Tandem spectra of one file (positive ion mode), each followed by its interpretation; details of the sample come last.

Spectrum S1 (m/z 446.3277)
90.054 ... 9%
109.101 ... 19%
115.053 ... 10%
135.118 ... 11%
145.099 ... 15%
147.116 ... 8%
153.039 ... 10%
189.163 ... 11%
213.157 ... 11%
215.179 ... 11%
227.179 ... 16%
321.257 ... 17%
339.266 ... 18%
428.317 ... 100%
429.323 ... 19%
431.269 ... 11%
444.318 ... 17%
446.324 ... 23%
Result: The ion is C27H44NO4+. RT = 5.0 min

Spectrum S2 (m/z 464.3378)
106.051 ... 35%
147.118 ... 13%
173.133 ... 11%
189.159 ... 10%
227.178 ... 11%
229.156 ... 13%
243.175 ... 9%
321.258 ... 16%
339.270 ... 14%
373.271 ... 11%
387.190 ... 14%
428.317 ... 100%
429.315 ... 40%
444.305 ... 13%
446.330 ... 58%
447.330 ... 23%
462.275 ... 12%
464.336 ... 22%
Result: The ion is C27H46NO5+. RT = 5.0 min

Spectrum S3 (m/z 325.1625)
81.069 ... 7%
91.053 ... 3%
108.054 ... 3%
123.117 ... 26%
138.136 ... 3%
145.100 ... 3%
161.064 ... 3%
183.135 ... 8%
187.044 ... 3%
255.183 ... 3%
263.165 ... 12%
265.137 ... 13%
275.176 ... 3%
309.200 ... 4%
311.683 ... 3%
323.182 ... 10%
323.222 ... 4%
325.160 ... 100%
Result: Tentative composition C15H26NaO6+. RT = 5.0 min

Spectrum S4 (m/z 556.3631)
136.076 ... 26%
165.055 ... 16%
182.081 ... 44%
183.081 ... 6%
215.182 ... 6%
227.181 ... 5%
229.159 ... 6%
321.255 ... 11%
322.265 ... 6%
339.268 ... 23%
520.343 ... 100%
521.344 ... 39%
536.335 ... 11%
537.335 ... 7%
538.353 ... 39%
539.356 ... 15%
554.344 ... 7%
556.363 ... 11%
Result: Tentatively Tyr-DCA, CC(CCC(=O)NC(Cc1ccc(O)cc1)C(=O)O)C1CCC2C3CCC4CC(O)CCC4(C)C3CC(O)C12C (C33H49NO6, [M+H]+). Class: Steroids and steroid derivatives. (p = 0.51). RT = 5.0 min.
Annotated peaks: 136.076 C8H10NO+ | 165.055 C9H9O3+ | 182.081 C9H12NO3+ | 339.268 C24H35O+ | 520.343 C33H46NO4+ (2 H2O lost) | 538.353 C33H48NO5+ (H2O lost) | 556.363 precursor
Possible structures for C33H49NO6 [M+H]+ (probability): Tyr-DCA, CC(CCC(=O)NC(Cc1ccc(O)cc1)C(=O)O)C1CCC2C3CCC4CC(O)CCC4(C)C3CC(O)C12C 0.51 | something else 0.49

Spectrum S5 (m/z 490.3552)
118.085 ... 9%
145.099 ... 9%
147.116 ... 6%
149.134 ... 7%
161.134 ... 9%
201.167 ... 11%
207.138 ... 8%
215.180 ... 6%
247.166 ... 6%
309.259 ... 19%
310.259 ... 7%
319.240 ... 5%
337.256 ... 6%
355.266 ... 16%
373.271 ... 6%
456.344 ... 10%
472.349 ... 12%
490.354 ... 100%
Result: Low-mass fragments fit 147.116 C11H15+. No formula scored well. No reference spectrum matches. RT = 5.0 min

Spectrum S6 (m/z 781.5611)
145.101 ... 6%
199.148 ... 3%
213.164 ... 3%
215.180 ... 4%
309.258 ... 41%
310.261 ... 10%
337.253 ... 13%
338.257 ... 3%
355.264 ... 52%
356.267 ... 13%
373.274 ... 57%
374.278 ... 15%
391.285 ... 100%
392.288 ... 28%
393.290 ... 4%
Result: The ion is C48H77O8+. RT = 5.1 min

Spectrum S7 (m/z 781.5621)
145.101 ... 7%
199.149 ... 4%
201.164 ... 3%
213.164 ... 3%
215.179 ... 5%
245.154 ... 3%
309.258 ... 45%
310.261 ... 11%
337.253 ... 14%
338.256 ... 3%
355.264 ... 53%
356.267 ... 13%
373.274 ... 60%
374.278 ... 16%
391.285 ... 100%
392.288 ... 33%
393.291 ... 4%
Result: The ion is C48H77O8+. RT = 5.1 min

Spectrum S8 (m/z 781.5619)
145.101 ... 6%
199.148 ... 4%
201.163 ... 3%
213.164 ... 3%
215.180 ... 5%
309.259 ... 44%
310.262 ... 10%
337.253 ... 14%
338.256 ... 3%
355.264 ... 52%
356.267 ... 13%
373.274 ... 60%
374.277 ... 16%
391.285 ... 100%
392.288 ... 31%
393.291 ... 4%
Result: The ion is C48H77O8+. RT = 5.1 min

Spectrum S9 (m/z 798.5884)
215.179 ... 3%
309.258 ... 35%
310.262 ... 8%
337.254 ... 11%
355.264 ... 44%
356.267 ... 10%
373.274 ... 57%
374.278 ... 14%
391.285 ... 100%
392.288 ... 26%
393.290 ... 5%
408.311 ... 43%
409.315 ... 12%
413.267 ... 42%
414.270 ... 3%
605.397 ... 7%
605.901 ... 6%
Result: The ion is C48H80NO8+. This ion alone may not settle the call. RT = 5.1 min

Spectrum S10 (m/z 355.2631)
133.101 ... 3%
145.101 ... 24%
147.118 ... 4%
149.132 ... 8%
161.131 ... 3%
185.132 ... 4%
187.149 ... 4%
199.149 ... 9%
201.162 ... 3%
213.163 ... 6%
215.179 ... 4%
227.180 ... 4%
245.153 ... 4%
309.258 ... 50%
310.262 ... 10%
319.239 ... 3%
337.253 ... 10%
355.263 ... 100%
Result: The ion is C24H35O2+. May be an in-source fragment. RT = 5.1 min

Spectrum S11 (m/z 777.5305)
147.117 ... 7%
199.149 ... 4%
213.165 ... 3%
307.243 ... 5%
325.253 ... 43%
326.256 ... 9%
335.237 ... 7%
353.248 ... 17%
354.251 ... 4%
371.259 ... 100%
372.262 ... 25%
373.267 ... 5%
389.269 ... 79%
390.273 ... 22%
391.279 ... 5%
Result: The ion is C48H73O8+. RT = 5.1 min

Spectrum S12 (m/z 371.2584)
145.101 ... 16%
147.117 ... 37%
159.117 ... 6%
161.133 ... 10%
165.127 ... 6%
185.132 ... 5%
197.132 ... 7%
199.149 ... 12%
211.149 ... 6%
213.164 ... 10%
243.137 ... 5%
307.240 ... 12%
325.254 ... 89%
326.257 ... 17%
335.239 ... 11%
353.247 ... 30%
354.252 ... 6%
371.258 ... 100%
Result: The ion is C24H35O3+. RT = 5.1 min

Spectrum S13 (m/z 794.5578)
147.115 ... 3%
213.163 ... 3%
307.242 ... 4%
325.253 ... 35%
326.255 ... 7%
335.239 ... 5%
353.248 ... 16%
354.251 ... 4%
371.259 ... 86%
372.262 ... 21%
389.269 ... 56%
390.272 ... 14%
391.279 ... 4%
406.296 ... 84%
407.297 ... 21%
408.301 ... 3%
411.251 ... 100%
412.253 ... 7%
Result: Tentative composition C48H76NO8+. This ion alone may not settle the call. (p = 0.87). RT = 5.1 min.
Annotated peaks: 325.253 C23H33O+ | 353.248 C24H33O2+ | 371.259 C27H33N+• | 389.269 C24H37O4+ | 406.296 C24H40NO4+ | 411.251 C26H35O4+

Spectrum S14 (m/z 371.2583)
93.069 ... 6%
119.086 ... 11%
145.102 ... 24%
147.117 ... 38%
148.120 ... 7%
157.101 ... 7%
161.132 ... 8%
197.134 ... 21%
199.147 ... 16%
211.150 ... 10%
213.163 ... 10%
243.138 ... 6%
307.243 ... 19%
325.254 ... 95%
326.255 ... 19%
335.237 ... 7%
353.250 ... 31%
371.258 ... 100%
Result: The ion is C24H35O3+. RT = 5.2 min

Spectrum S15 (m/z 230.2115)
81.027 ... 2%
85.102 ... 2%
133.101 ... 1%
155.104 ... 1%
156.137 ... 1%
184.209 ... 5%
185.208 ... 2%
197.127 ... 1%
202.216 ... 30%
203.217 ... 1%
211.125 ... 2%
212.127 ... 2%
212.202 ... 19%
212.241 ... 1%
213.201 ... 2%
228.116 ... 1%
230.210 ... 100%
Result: C13H28NO2+; most likely C13H27NO2 as [M+H]+. No structure assigned. This scan alone may not settle the call. (p = 0.87). RT = 5.2 min.
Annotated peaks: 202.216 C12H28NO+ (CO lost) | 230.210 precursor

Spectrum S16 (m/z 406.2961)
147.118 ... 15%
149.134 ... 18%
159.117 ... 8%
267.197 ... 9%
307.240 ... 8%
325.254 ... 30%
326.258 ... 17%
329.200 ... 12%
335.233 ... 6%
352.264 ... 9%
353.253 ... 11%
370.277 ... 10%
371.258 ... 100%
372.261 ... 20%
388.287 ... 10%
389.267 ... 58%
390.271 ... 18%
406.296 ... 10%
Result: C24H40NO4+; most likely C24H36O4 as [M+NH4]+. No structure assigned. Class: Steroids and steroid derivatives. This scan alone may not settle the call. (p = 0.93). RT = 5.2 min.
Annotated peaks: 159.117 C12H15+ | 371.258 C24H35O3+ (H2O + NH3 lost) | 389.267 C24H37O4+ (NH3 lost) | 406.296 precursor
Possible structures for C24H36O4 [M+NH4]+ (probability): 3,12-Diketocholanic acid, CC(CCC(=O)O)C1CCC2C3CCC4CC(=O)CCC4(C)C3CC(=O)C12C 0.42 | 3,7-Diketocholanic acid, CC(CCC(=O)O)C1CCC2C3C(=O)CC4CC(=O)CCC4(C)C3CCC12C 0.11 | 3,6-Diketocholanic acid, CC(CCC(=O)O)C1CCC2C3CC(=O)C4CC(=O)CCC4(C)C3CCC12C 0.04 | CC(CCC(=O)O)C1CCC2C3C(=O)CC4CCCCC4(C)C3C(=O)CC12C 0.04 | 3beta-Hydroxy-19-oxochol-5-en-24-oic Acid, CC(CCC(=O)O)C1CCC2C3CC=C4CC(O)CCC4(C=O)C3CCC12C 0.03 | something else 0.36

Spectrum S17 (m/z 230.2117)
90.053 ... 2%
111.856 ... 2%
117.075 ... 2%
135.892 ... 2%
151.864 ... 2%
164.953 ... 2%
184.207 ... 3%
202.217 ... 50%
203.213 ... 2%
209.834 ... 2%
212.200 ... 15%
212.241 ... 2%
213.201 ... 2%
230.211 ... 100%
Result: C13H28NO2+; most likely C13H27NO2 as [M+H]+. No structure assigned. This scan alone may not settle the call. (p = 0.87). RT = 5.2 min.
Annotated peaks: 202.217 C12H28NO+ (CO lost) | 212.200 C13H26NO+ (H2O lost) | 230.211 precursor

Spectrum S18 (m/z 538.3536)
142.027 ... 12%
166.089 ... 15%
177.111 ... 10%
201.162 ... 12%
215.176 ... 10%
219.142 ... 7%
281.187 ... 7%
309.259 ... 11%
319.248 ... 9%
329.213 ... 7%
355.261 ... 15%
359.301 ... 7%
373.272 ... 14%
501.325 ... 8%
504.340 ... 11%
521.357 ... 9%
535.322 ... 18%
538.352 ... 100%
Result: Tentative composition C33H48NO5+. This scan alone may not settle the call. RT = 5.2 min

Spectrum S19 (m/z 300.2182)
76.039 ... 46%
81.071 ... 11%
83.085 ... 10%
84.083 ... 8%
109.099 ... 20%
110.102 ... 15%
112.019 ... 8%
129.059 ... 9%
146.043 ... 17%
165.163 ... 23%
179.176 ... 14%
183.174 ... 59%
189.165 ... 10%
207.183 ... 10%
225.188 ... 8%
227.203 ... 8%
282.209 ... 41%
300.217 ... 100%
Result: The ion is C16H30NO4+. This scan alone may not settle the call. RT = 5.2 min

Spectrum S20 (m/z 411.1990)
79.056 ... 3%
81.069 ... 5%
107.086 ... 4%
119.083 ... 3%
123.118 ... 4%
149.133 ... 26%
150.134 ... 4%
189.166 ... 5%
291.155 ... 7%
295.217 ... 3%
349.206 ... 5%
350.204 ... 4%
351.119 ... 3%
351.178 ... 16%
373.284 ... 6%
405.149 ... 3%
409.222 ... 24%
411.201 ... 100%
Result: Precursor loses C2H4O2 to 351.178. Low-mass fragments fit 107.086 C8H11+. No formula scored well. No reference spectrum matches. RT = 5.2 min

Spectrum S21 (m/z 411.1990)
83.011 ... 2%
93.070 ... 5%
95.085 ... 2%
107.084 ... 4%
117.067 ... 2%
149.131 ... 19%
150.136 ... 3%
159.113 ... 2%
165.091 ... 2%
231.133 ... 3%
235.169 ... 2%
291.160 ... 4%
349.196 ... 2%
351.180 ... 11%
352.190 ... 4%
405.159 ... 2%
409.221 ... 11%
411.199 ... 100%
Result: Tentative composition C19H32NaO8+. This scan alone may not settle the call. RT = 5.2 min

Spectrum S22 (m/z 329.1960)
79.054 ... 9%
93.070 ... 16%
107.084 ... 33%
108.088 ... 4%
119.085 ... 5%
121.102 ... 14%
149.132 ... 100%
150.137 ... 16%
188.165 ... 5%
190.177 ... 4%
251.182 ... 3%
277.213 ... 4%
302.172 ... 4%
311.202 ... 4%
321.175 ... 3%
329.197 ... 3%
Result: C17H29O6+; most likely C17H28O6 as [M+H]+. No structure assigned. This scan alone may not settle the call. (p = 0.88). RT = 5.2 min.
Annotated peaks: 79.054 C6H7+ | 93.070 C7H9+ | 119.085 C9H11+ | 121.102 C9H13+ | 149.132 C11H17+ | 329.197 precursor

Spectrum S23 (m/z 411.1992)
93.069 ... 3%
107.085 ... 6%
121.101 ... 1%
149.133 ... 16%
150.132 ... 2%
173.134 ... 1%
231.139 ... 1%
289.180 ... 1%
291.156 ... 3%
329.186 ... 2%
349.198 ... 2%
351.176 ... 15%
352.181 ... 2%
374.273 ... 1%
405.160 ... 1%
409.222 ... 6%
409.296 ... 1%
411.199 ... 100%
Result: The ion is C19H32NaO8+. This scan alone may not settle the call. RT = 5.2 min

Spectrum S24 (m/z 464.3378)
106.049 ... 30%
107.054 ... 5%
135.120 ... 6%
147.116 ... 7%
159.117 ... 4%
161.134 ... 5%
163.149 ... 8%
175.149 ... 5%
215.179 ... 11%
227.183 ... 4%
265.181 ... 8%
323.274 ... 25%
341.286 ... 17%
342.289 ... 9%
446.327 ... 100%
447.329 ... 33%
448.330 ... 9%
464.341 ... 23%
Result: Tentative composition C27H46NO5+. This scan alone may not settle the call. (p = 0.78). RT = 5.2 min.
Annotated peaks: 106.049 C3H8NO3+ | 147.116 C11H15+ | 159.117 C12H15+ | 163.149 C12H19+ | 175.149 C13H19+ | 215.179 C16H23+ | 446.327 C27H44NO4+ (H2O lost) | 464.341 precursor
Possible structures for C27H45NO5 [M+H]+ (probability): CC1CCC2N(C1)CC1C(C(O)CC3(O)C1CC1C3CC(O)C3CC(O)CCC31C)C2(C)O 0.15 | something else 0.85

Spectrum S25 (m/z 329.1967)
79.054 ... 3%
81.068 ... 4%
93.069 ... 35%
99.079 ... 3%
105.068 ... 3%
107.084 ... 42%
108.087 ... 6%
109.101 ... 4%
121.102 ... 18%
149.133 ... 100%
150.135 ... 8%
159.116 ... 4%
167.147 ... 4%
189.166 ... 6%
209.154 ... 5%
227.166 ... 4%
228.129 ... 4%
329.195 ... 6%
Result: C17H29O6+; most likely C17H28O6 as [M+H]+. No structure assigned. This scan alone may not settle the call. (p = 0.88). RT = 5.2 min.
Annotated peaks: 93.069 C7H9+ | 107.084 C8H11+ | 121.102 C9H13+ | 149.133 C11H17+ | 159.116 C12H15+ | 329.195 precursor

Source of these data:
Source: Homo sapiens
Instrument: maXis
Study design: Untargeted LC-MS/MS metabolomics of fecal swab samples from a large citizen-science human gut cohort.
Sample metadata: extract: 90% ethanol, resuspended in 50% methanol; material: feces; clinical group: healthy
Data set: AmericanGut3K dataset
Keywords: Fecal
Accession: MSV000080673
